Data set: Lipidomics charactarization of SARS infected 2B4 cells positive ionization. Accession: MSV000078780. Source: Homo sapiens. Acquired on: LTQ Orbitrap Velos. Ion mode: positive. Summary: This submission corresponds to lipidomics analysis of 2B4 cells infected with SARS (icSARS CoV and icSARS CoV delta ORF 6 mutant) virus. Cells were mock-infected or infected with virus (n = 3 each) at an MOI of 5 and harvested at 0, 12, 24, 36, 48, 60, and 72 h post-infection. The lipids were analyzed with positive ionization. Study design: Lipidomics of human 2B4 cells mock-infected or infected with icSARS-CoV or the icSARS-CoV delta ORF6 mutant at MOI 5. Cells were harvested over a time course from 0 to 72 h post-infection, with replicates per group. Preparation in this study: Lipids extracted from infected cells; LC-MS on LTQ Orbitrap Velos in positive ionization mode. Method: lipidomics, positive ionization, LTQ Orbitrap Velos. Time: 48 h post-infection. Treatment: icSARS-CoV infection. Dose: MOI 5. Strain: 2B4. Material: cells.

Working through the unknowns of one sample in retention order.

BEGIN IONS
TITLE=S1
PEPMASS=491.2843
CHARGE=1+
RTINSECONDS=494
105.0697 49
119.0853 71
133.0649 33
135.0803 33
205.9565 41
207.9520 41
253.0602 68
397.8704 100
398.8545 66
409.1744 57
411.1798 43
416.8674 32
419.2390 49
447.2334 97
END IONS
Fragments with one fitting formula: 135.0803 C9H11O+, 119.0853 C9H11+, 105.0697 C8H9+. No formula scored well. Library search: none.

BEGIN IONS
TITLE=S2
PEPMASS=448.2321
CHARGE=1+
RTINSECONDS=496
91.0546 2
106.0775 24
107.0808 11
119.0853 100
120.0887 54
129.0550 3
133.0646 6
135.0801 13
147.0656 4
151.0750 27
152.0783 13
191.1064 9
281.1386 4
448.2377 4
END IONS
Fragments with one fitting formula: 135.0801 C9H11O+, 119.0853 C9H11+. No formula scored well. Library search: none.

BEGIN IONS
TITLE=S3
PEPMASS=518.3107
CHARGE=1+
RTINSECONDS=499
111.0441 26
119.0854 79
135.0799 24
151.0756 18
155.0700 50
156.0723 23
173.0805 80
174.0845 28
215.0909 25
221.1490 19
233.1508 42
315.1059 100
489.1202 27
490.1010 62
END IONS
Fragments with one fitting formula: 155.0700 C8H11O3+, 151.0756 C9H11O2+, 119.0854 C9H11+, 111.0441 C6H7O2+. No formula scored well. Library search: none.

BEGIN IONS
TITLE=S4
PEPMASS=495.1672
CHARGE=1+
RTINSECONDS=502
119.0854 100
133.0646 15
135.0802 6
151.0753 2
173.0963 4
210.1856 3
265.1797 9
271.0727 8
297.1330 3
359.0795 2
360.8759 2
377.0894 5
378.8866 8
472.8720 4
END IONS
Fragments with one fitting formula: 135.0802 C9H11O+, 119.0854 C9H11+. No formula scored well. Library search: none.

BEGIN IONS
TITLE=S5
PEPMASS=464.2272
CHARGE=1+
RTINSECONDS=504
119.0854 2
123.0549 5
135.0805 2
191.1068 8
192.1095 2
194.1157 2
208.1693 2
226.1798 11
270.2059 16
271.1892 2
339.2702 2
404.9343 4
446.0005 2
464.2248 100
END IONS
Best ion formula, uncertain: C24H34NO8+. This scan alone may not settle the call. Estimated probability 0.71.
Assigned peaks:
- 119.0854: C9H11+
- 135.0805: C9H11O+
- 191.1068: C12H15O2+
- 208.1693: C13H22NO+
- 226.1798: C13H24NO2+
- 270.2059: C15H28NO3+ (loss of C9H6O5)
- 271.1892: C15H27O4+ (loss of C9H7NO4)
- 464.2248: precursor

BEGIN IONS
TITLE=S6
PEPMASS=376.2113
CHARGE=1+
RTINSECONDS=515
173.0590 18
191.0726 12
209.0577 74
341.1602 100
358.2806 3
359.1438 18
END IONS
The ion is C21H30NO5+. This scan alone may not settle the call.

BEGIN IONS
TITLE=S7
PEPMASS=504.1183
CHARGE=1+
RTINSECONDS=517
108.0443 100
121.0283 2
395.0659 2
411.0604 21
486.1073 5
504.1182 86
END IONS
Candidate ion formulas, none certain: C16H26NO17+ (score 0.72, explains 84%); C20H28NO10P2+ (score 0.17, explains 92%). Assuming C16H26NO17+: assigned ions: 486.1073 C16H24NO16+, 411.0604 C10H19O17+, 108.0443 C6H6NO+. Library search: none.

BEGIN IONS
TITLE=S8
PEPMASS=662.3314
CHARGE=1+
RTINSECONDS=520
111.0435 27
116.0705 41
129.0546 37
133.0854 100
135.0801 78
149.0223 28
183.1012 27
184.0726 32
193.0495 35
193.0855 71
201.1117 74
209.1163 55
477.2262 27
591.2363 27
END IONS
Fragments with one fitting formula: 135.0801 C9H11O+, 129.0546 C6H9O3+, 116.0705 C5H10NO2+. Candidate ion formulas, none certain: C38H48NO9+ (score 0.28, explains 84%). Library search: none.

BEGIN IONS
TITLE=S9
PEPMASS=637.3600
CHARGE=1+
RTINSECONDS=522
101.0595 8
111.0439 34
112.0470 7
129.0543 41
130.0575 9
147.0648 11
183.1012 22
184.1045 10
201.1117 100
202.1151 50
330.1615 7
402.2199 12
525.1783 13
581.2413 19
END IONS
Best ion formula, uncertain: C30H54NO13+. What was isolated is the M+1 isotope of that ion. Estimated probability 0.60.

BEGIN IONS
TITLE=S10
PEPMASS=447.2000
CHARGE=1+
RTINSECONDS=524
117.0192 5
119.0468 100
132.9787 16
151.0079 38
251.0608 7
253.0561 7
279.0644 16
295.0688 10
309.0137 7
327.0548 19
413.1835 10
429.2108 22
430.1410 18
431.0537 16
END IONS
The ion is C24H31O8+. This scan alone may not settle the call. Some main peaks are unassigned, so the spectrum may be mixed.

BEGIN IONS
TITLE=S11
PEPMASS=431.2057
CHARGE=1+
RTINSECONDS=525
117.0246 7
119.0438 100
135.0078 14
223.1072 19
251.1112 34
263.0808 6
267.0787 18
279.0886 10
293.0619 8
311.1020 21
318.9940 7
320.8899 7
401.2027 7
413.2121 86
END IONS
The ion is C24H31O7+. This scan alone may not settle the call. Some main peaks are unassigned, so the spectrum may be mixed.

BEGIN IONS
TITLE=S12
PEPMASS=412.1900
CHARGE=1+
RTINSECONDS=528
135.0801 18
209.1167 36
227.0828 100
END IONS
[M+NH4]+ of C21H27ClO5, probably CC(C)(c1ccc(OCC(O)CO)cc1)c1ccc(OCC(O)CCl)cc1. Likely class: Benzene and substituted derivatives. Estimated probability 0.80.
Assigned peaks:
- 135.0801: C9H11O+
- 209.1167: C12H17O3+ (*C(C)(C)c1ccc(OCC(O)CO)cc1)
- 227.0828: C12H16ClO2+ (*C(C)(C)c1ccc(OCC(O)CCl)cc1)
Possible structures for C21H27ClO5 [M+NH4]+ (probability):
- CC(C)(c1ccc(OCC(O)CO)cc1)c1ccc(OCC(O)CCl)cc1 (0.80)
- other (0.20)

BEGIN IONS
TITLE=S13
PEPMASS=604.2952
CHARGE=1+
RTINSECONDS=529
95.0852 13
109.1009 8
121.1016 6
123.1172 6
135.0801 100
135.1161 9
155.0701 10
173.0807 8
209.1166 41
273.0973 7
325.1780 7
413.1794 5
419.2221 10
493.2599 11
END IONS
Fragments with one fitting formula: 155.0701 C8H11O3+, 135.1161 C10H15+, 135.0801 C9H11O+, 123.1172 C9H15+, 121.1016 C9H13+, 109.1009 C8H13+, 95.0852 C7H11+. No formula scored well. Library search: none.

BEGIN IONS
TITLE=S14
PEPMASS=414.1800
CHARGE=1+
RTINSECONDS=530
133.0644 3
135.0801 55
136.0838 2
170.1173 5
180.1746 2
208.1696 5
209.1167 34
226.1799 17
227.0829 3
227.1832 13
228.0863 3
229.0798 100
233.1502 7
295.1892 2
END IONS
Fragments with one fitting formula: 135.0801 C9H11O+. No formula scored well. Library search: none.

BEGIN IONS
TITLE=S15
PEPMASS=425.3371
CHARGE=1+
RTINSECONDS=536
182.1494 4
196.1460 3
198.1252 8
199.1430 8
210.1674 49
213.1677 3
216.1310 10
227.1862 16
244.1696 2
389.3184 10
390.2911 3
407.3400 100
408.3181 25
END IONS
Best ion formula, uncertain: C24H45N2O4+. This scan alone may not settle the call. Some main peaks are unassigned, so the spectrum may be mixed.
